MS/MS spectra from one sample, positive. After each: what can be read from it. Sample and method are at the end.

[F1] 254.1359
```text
254.1363 (100.0) (C11H21NNaO4+ (precursor))
195.0991 (83.8) (C9H16NaO3+)
236.0373 (18.4)
95.0854 (14.5) (C7H11+)
109.1011 (12.5) (C8H13+)
235.1686 (11.0)
81.0701 (8.6) (C6H9+)
107.0856 (6.3) (C8H11+)
223.1691 (5.5)
83.0216 (5.1)
173.1317 (4.9)
123.1166 (4.6) (C9H15+)
93.0697 (4.6) (C7H9+)
135.1164 (4.5) (C10H15+)
217.1584 (4.5)
191.1429 (4.3)
84.0809 (3.9) (C5H10N+)
83.0856 (3.8) (C6H11+)
119.0855 (3.7) (C9H11+)
133.1012 (3.6) (C10H13+)
175.1478 (3.5)
86.0966 (3.3)
135.0805 (3.3)
97.0648 (2.0)
237.0416 (2.0)
123.0801 (2.0)
137.0959 (1.9)
57.0703 (1.9)
```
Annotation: Ion formula probably C11H21NNaO4+. This ion alone may not settle the call. Confidence 0.85. Retention 128 s.

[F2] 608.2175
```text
177.0546 (100.0) (C10H9O3+)
309.0962 (28.6) (C15H17O7+)
145.0284 (11.5) (C9H5O2+)
178.0581 (8.9)
310.1009 (6.3)
70.0655 (4.9)
115.0389 (4.9) (C5H7O3+)
97.0284 (4.6) (C5H5O2+)
86.0964 (4.4)
195.0654 (3.3)
```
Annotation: Tentatively COc1cc(C=CC(=O)OCC2OC(OC3C(O)COC(OC4COC(O)C(O)C4O)C3O)C(O)C2O)ccc1O or a related isomer (C25H34O16, [M+NH4]+). Class: Cinnamic acids and derivatives. Confidence 0.52. Retention 134 s.

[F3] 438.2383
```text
438.2387 (100.0) (C25H32N3O4+ (precursor))
72.0810 (27.3) (C4H10N+)
155.1179 (25.9) (C8H15N2O+)
86.0964 (22.6) (C5H12N+)
70.0655 (20.8) (C4H8N+)
421.2112 (20.5) (C25H29N2O4+)
84.0809 (11.0) (C5H10N+)
116.0703 (9.7) (C5H10NO2+)
422.2155 (8.9)
350.1371 (8.8) (C21H20NO4+)
172.1441 (6.9) (C8H18N3O+)
120.0807 (6.2) (C8H10N+)
251.0699 (5.6) (C16H11O3+)
293.0805 (4.7) (C18H13O4+)
213.1233 (4.6) (C10H17N2O3+)
420.2286 (4.2) (C25H30N3O3+)
110.0709 (4.1) (C5H8N3+)
225.0905 (2.5) (C15H13O2+)
363.1686 (2.4) (C22H23N2O3+)
289.0480 (2.4)
129.1025 (2.3) (C6H13N2O+)
102.0548 (2.3) (C4H8NO2+)
107.0493 (2.1) (C7H7O+)
113.0709 (1.9) (C5H9N2O+)
84.0443 (1.9) (C4H6NO+)
250.0864 (1.9) (C16H12NO2+)
147.0433 (1.9) (C9H7O2+)
136.0754 (1.9) (C8H10NO+)
```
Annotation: Tentatively Lunarine, O=C1CCC23C=CC(=O)NCCCCNCCCNC(=O)C=Cc4ccc(c2c4)OC3C1 or a related isomer (C25H31N3O4, [M+H]+). Confidence 0.51. Retention 134 s.
Ranked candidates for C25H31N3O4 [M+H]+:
Lunarine, O=C1CCC23C=CC(=O)NCCCCNCCCNC(=O)C=Cc4ccc(c2c4)OC3C1, p=25%
other, p=75%

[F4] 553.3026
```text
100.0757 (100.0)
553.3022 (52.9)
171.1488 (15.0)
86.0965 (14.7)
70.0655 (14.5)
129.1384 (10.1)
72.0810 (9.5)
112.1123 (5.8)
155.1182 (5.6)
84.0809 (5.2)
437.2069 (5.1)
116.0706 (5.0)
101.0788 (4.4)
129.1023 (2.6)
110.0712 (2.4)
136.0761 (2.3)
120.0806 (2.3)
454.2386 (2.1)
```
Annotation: Small ions: 155.1182 C8H15N2O+, 129.1384 C7H17N2+, 112.1123 C7H14N+, 86.0965 C5H12N+, 84.0809 C5H10N+, 72.0810 C4H10N+, 70.0655 C4H8N+. Retention 131 s.

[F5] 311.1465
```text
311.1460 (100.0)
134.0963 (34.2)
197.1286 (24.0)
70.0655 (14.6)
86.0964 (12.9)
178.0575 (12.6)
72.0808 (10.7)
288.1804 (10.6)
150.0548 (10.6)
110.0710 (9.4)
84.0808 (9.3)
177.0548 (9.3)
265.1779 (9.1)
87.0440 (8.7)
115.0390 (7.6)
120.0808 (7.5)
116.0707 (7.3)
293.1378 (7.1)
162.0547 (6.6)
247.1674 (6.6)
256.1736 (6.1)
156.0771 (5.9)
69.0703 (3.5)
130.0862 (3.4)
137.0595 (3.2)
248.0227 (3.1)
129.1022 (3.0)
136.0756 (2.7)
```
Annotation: Tentative formulas, best first: C12H19N6O4+, score 0.60. If right, neutral C12H18N6O4, [M+H]+. Assuming C12H19N6O4+: peaks explained: 197.1286 C10H17N2O2+, 162.0547 C9H8NO2+, 156.0771 C6H10N3O2+, 150.0548 C8H8NO2+, 137.0595 C8H9O2+, 136.0756 C8H10NO+, 134.0963 C9H12N+, 130.0862 C6H12NO2+, 129.1022 C6H13N2O+, 120.0808 C8H10N+, 116.0707 C5H10NO2+, 115.0390 C5H7O3+, 110.0710 C5H8N3+, 87.0440 C4H7O2+, 86.0964 C5H12N+, 84.0808 C5H10N+, 72.0808 C4H10N+, 70.0655 C4H8N+, 69.0703 C5H9+. Retention 127 s.

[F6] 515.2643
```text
515.2616 (100.0) (C28H36N4NaO4+ (precursor))
72.0811 (55.5) (C4H10N+)
86.0964 (51.0) (C5H12N+)
70.0654 (46.1) (C4H8N+)
84.0809 (23.7) (C5H10N+)
206.1174 (22.0) (C12H16NO2+)
116.0704 (17.9) (C5H10NO2+)
110.0711 (15.7) (C5H8N3+)
129.1022 (15.3) (C6H13N2O+)
84.0444 (13.6) (C4H6NO+)
140.0680 (6.7) (C5H11NNaO2+)
239.0950 (6.3) (C15H13NO2+•)
76.0218 (5.7)
275.0698 (5.4) (C18H11O3+)
215.1398 (5.2)
294.2173 (5.1) (C16H28N3O2+)
130.0499 (5.1) (C5H8NO3+)
143.1176 (5.1) (C7H15N2O+)
283.0850 (5.1)
102.0546 (5.0) (C4H8NO2+)
120.0802 (4.7) (C8H10N+)
257.1056 (4.2) (C16H14N2Na+)
74.0604 (4.2) (C3H8NO+)
101.0704 (4.1) (C4H9N2O+)
301.0954 (3.8)
130.0861 (3.7) (C6H12NO2+)
229.1552 (3.7)
173.1286 (3.7) (C8H17N2O2+)
```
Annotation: Ion formula probably C28H36N4NaO4+. This ion alone may not settle the call. Confidence 0.64. Retention 131 s.

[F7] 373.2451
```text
86.0965 (100.0) (C5H12N+)
132.1018 (28.7) (C6H14NO2+)
215.1391 (18.8) (C10H19N2O3+)
70.0654 (16.5) (C4H8N+)
116.0706 (14.5) (C5H10NO2+)
197.1289 (14.1) (C10H17N2O2+)
243.1332 (12.7) (C11H19N2O4+)
84.0809 (11.5) (C5H10N+)
242.1503 (11.4) (C11H20N3O3+)
72.0810 (11.2) (C4H10N+)
84.0448 (9.1) (C4H6NO+)
131.1178 (6.0) (C6H15N2O+)
129.1021 (5.8) (C6H13N2O+)
102.0548 (5.6) (C4H8NO2+)
120.0807 (5.4) (C8H10N+)
225.1228 (5.1) (C11H17N2O3+)
196.1441 (4.7) (C10H18N3O+)
192.0379 (4.4)
83.0604 (2.4)
224.1390 (2.2)
81.0702 (2.1)
355.2358 (2.1)
129.0654 (2.1)
201.0535 (2.1)
```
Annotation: Tentatively Gln-Leu-Ile, CCC(C)C(NC(=O)C(CC(C)C)NC(=O)C(N)CCC(N)=O)C(=O)O or a related isomer (C17H32N4O5, [M+H]+). Confidence 0.51. Retention 134 s.

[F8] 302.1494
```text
159.0917 (100.0) (C10H11N2+)
285.1229 (51.0) (C16H17N2O3+)
86.0965 (41.1) (C5H12N+)
144.1018 (39.4) (C7H14NO2+)
70.0654 (36.3) (C4H8N+)
116.0706 (34.5) (C5H10NO2+)
170.0598 (26.2) (C11H8NO+)
132.0807 (24.6) (C9H10N+)
114.0549 (20.5) (C5H8NO2+)
143.1178 (19.6) (C7H15N2O+)
144.0809 (16.5) (C10H10N+)
84.0809 (16.1) (C5H10N+)
160.0954 (14.1)
130.0649 (13.7) (C9H8N+)
286.1247 (12.9)
302.1497 (12.6) (C16H20N3O3+ (precursor))
161.0594 (11.7) (C10H9O2+)
221.0819 (10.7)
72.0811 (10.1) (C4H10N+)
171.0762 (7.7) (C7H11N2O3+)
257.1285 (7.6) (C15H17N2O2+)
149.0595 (7.5) (C9H9O2+)
120.0807 (7.4) (C8H10N+)
127.1115 (7.0) (C8H15O+)
239.1711 (6.5)
203.0699 (6.2) (C12H11O3+)
172.0757 (6.1) (C11H10NO+)
132.1017 (6.1) (C6H14NO2+)
```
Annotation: [M+H]+ of C16H19N3O3; probably trp-pro, NC(Cc1c[nH]c2ccccc12)C(=O)N1CCCC1C(=O)O or a near isomer. Confidence 0.77. Retention 127 s.
Ranked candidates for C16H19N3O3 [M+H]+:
trp-pro, NC(Cc1c[nH]c2ccccc12)C(=O)N1CCCC1C(=O)O, p=77%
other, p=23%

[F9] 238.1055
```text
144.0807 (100.0) (C10H10N+)
238.1051 (70.8) (C10H17NNaO4+ (precursor))
150.0076 (22.4)
59.0497 (16.3) (C3H7O+)
89.0595 (14.1) (C4H9O2+)
121.1010 (11.7) (C9H13+)
163.0752 (10.9) (C10H11O2+)
201.0906 (10.8)
84.0810 (6.1) (C5H10N+)
135.0802 (5.8) (C9H11O+)
98.0600 (5.8) (C5H8NO+)
175.1114 (5.6)
219.1012 (5.4)
179.0701 (5.3) (C10H11O3+)
161.0967 (5.1)
105.0699 (4.8) (C8H9+)
107.0854 (4.8) (C8H11+)
197.0806 (4.6) (C10H13O4+)
91.0543 (4.6) (C7H7+)
133.1011 (4.4)
70.0655 (4.3) (C4H8N+)
133.0860 (4.3) (C6H13O3+)
221.0813 (4.2)
81.0699 (4.2) (C6H9+)
137.0596 (4.1) (C8H9O2+)
120.0808 (4.0) (C8H10N+)
95.0856 (4.0)
175.0748 (4.0)
```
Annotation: Likely formula C10H17NO4 ([M+Na]+, ion C10H17NNaO4+). This ion alone may not settle the call. Confidence 0.72. Retention 127 s.

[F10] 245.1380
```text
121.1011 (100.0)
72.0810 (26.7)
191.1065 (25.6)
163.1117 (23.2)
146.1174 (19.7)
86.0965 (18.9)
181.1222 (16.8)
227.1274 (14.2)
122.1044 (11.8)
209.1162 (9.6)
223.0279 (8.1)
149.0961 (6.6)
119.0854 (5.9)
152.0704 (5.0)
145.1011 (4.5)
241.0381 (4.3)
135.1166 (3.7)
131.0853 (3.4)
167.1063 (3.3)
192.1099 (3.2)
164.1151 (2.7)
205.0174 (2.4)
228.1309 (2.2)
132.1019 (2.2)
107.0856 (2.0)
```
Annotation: Losses from the precursor: H2O to 227.1274, 3 H2O to 191.1065, CH2O2 + H2O to 181.1222. Small ions: 121.1011 C9H13+, 86.0965 C5H12N+, 72.0810 C4H10N+. Possible markers: 86.0965 (leucine or isoleucine immonium). Retention 133 s.

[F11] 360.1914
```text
70.0654 (100.0) (C4H8N+)
86.0965 (84.4) (C5H12N+)
213.1234 (52.8) (C10H17N2O3+)
120.0808 (36.1) (C8H10N+)
217.1335 (31.8) (C13H17N2O+)
200.1394 (27.1) (C9H18N3O2+)
245.1284 (26.7) (C14H17N2O2+)
116.0707 (26.5) (C5H10NO2+)
72.0810 (13.6) (C4H10N+)
360.1920 (13.0) (C19H26N3O4+ (precursor))
201.1240 (11.3) (C9H17N2O3+)
188.0706 (10.8) (C11H10NO2+)
84.0808 (10.8) (C5H10N+)
163.0754 (10.2) (C10H11O2+)
183.1132 (9.5) (C9H15N2O2+)
110.0712 (8.6) (C5H8N3+)
155.1176 (8.0) (C8H15N2O+)
129.1024 (7.5) (C6H13N2O+)
132.1016 (7.1) (C6H14NO2+)
228.1346 (6.9) (C10H18N3O3+)
229.1187 (6.8) (C10H17N2O4+)
214.1256 (6.7)
141.1021 (6.1) (C7H13N2O+)
130.0861 (5.8) (C6H12NO2+)
218.1371 (3.5)
124.0866 (3.4)
87.0997 (3.3)
246.1319 (3.2)
```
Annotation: [M+H]+ of C19H25N3O4; probably Phe-Pro-Pro, NC(Cc1ccccc1)C(=O)N1CCCC1C(=O)N1CCCC1C(=O)O or a near isomer. Confidence 0.75. Retention 131 s.
Ranked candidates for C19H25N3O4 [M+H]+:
Phe-Pro-Pro, NC(Cc1ccccc1)C(=O)N1CCCC1C(=O)N1CCCC1C(=O)O, p=75%
other, p=25%

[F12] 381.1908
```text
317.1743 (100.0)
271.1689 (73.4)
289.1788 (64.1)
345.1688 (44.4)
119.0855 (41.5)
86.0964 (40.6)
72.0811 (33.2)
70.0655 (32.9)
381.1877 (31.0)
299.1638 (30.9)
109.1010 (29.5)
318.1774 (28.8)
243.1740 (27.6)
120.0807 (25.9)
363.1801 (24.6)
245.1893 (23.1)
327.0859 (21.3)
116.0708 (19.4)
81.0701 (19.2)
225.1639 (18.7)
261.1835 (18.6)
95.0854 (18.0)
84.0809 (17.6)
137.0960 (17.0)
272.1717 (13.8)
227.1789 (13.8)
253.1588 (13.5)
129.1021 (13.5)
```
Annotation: Losses from the precursor: H2O to 363.1801, 2 H2O to 345.1688, CH2O2 + H2O to 317.1743. Small ions: 120.0807 C8H10N+, 119.0855 C9H11+, 116.0708 C5H10NO2+, 109.1010 C8H13+, 95.0854 C7H11+, 86.0964 C5H12N+, 84.0809 C5H10N+, 81.0701 C6H9+, 72.0811 C4H10N+, 70.0655 C4H8N+. Possible markers: 120.0807 (phenylalanine immonium), 86.0964 (leucine or isoleucine immonium), 84.0809 (lysine or pipecolate immonium). Tentative formulas, best first: C21H25N4O3+, score 0.16. Retention 130 s.

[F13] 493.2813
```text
493.2807 (100.0) (C28H37N4O4+ (precursor))
265.0855 (56.5) (C17H13O3+)
155.1178 (38.0) (C8H15N2O+)
251.0700 (23.6) (C16H11O3+)
98.0964 (17.9) (C6H12N+)
229.2022 (16.6) (C11H25N4O+)
119.0491 (16.1) (C8H7O+)
112.1120 (11.4) (C7H14N+)
100.0757 (11.2) (C5H10NO+)
120.0571 (10.4) (C8H8O+•)
129.1385 (9.5) (C7H17N2+)
84.0809 (9.3) (C5H10N+)
214.1913 (9.3) (C11H24N3O+)
266.0890 (9.2)
464.2546 (8.0) (C27H34N3O4+)
212.1756 (7.0) (C11H22N3O+)
86.0964 (6.2) (C5H12N+)
450.2400 (5.7) (C26H32N3O4+)
322.1428 (5.7) (C20H20NO3+)
70.0654 (4.6) (C4H8N+)
113.0710 (3.8) (C5H9N2O+)
419.1968 (3.8) (C25H27N2O4+)
465.2581 (3.7)
253.0860 (3.6) (C16H13O3+)
169.1335 (3.5) (C9H17N2O+)
72.0811 (3.5) (C4H10N+)
476.2551 (3.5) (C28H34N3O4+)
269.0804 (3.3) (C16H13O4+)
```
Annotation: Tentatively O=C1C2c3cc(ccc3OC2c2ccc(O)cc2)C2CC(O)=NCCCN1CCCCNCCCN2 or a related isomer (C28H36N4O4, [M+H]+). Confidence 0.51. Retention 129 s.
Ranked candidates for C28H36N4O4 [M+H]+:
O=C1C2c3cc(ccc3OC2c2ccc(O)cc2)C2CC(O)=NCCCN1CCCCNCCCN2, p=35%
O=C1CC2NCCCNCCCCN(CCCN1)C(=O)C=Cc1ccc(O)c(c1)Oc1ccc2cc1, p=12%
O=C1CC2NCCCNCCCCN(CCCN1)C(=O)C1c3c(cccc32)OC1c1ccc(O)cc1, p=11%
O=C1CC2NCCCCNCCCN(CCCN1)C(=O)C1c3cc2ccc3OC1c1ccc(O)cc1, p=6%
other, p=36%

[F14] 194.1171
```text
194.1173 (100.0) (C11H16NO2+ (precursor))
135.0439 (47.8) (C8H7O2+)
133.1010 (40.9) (C10H13+)
153.0546 (37.9)
177.0545 (22.4)
58.0656 (15.2) (C3H8N+)
145.0284 (11.6)
125.0597 (10.1) (C7H9O2+)
147.1170 (8.6)
134.1044 (7.6)
91.0542 (6.9) (C7H7+)
105.0699 (6.7) (C8H9+)
136.0475 (6.5)
147.0635 (6.0)
89.0597 (5.8)
135.1165 (5.1) (C10H15+)
107.0854 (4.9) (C8H11+)
120.0805 (4.8) (C8H10N+)
93.0699 (4.6) (C7H9+)
131.0852 (4.1) (C10H11+)
111.0441 (3.7) (C6H7O2+)
175.1115 (3.7)
138.0660 (3.6)
59.0496 (3.6) (C3H7O+)
121.1010 (3.5) (C9H13+)
149.0961 (3.5) (C10H13O+)
81.0701 (3.0) (C6H9+)
107.0489 (3.0) (C7H7O+)
```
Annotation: Likely formula C11H15NO2 ([M+H]+, ion C11H16NO2+). Confidence 0.76. Retention 127 s.

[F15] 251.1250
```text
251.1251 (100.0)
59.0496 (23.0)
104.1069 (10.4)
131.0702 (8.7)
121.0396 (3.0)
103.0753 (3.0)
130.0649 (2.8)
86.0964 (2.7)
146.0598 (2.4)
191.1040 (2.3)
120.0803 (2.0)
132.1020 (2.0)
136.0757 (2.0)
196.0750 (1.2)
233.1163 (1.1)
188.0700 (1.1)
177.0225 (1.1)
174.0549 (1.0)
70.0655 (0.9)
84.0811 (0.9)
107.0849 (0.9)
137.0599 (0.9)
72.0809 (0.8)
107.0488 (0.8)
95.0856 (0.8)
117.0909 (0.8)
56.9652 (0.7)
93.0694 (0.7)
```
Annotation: Small ions: 132.1020 C6H14NO2+, 130.0649 C9H8N+, 120.0803 C8H10N+, 104.1069 C5H14NO+, 86.0964 C5H12N+, 59.0496 C3H7O+. Possible markers: 104.1069 (choline). Retention 130 s.

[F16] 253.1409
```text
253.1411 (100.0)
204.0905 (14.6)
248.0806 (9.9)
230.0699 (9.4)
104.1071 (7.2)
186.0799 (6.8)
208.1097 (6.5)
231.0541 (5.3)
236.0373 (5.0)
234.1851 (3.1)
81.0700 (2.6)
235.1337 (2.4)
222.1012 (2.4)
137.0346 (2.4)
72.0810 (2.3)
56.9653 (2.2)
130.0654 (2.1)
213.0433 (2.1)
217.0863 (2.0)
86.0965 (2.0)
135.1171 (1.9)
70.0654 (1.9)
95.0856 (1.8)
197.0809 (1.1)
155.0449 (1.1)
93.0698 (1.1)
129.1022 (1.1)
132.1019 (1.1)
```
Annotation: Small ions: 132.1019 C6H14NO2+, 130.0654 C9H8N+, 104.1071 C5H14NO+, 95.0856 C7H11+, 86.0965 C5H12N+, 81.0700 C6H9+, 72.0810 C4H10N+, 70.0654 C4H8N+. Possible markers: 104.1071 (choline). Retention 133 s.

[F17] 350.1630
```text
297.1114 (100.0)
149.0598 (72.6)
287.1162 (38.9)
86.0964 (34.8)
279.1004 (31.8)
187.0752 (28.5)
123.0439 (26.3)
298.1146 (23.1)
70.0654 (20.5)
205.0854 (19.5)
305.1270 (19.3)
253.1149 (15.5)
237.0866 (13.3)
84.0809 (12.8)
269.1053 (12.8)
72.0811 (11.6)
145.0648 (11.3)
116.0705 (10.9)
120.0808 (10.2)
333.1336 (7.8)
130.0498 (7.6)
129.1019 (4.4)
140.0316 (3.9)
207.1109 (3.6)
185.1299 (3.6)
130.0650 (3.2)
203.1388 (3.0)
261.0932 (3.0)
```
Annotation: Small ions: 130.0498 C5H8NO3+, 120.0808 C8H10N+, 116.0705 C5H10NO2+, 86.0964 C5H12N+, 84.0809 C5H10N+, 72.0811 C4H10N+, 70.0654 C4H8N+. Possible markers: 86.0964 (leucine or isoleucine immonium), 70.0654 (proline immonium). Retention 132 s.

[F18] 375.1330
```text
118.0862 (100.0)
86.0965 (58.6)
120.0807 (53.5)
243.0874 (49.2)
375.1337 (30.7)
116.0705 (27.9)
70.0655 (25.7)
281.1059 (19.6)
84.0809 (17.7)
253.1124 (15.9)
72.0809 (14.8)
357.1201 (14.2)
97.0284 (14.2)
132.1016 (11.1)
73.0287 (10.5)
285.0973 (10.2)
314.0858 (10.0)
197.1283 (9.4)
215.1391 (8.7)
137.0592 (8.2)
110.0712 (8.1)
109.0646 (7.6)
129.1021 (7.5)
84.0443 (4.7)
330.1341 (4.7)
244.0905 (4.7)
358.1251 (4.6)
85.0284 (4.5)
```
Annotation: Small ions: 120.0807 C8H10N+, 118.0862 C5H12NO2+, 116.0705 C5H10NO2+, 110.0712 C5H8N3+, 86.0965 C5H12N+, 84.0809 C5H10N+, 73.0287 C3H5O2+, 72.0809 C4H10N+, 70.0655 C4H8N+. Possible markers: 120.0807 (phenylalanine immonium), 86.0965 (leucine or isoleucine immonium), 84.0809 (lysine or pipecolate immonium). Tentative formulas, best first: C14H23N4O6S+, score 0.23. Retention 129 s.

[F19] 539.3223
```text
539.3216 (100.0) (C30H43N4O5+ (precursor))
458.2639 (92.0) (C25H36N3O5+)
72.0810 (86.0) (C4H10N+)
129.1385 (76.8) (C7H17N2+)
191.0701 (75.1) (C11H11O3+)
147.0439 (68.4) (C9H7O2+)
112.1122 (58.2) (C7H14N+)
86.0967 (55.6) (C5H12N+)
222.1120 (50.2) (C12H16NO3+)
206.1174 (48.8) (C12H16NO2+)
84.0808 (45.6) (C5H10N+)
70.0655 (39.4) (C4H8N+)
248.1283 (37.9) (C14H18NO3+)
459.2669 (32.1)
116.0706 (30.2) (C5H10NO2+)
175.0367 (24.5) (C8H5N3O2+•)
319.2021 (22.3) (C18H27N2O3+)
204.1020 (19.5) (C12H14NO2+)
129.1021 (19.4) (C6H13N2O+)
247.1452 (11.9) (C14H19N2O2+)
151.0754 (11.7) (C9H11O2+)
110.0711 (11.1) (C5H8N3+)
294.2181 (11.1) (C16H28N3O2+)
155.1177 (10.9) (C8H15N2O+)
375.2392 (9.9) (C20H31N4O3+)
136.0759 (9.6) (C8H10NO+)
177.0550 (9.5) (C10H9O3+)
98.0961 (8.9) (C6H12N+)
```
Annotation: Likely formula C30H42N4O5 ([M+H]+, ion C30H43N4O5+). Confidence 0.80. Retention 129 s.
Ranked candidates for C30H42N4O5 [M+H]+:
COc1ccc(C=CC(=O)N2CCCCNCCCNC(c3ccc(O)cc3)CC(=O)NCCC2)cc1OC (in silico), p=11%
other, p=89%

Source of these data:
Organism or sample type: Mus musculus
Instrument: Q Exactive
Study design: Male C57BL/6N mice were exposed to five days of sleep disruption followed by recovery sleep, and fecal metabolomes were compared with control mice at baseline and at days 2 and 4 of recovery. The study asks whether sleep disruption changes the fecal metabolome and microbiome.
Material: feces
Method: C18 UHPLC, Q Exactive, positive mode
Strain: C57BL/6N
Title: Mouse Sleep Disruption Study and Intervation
Keywords: Sleep Disruption
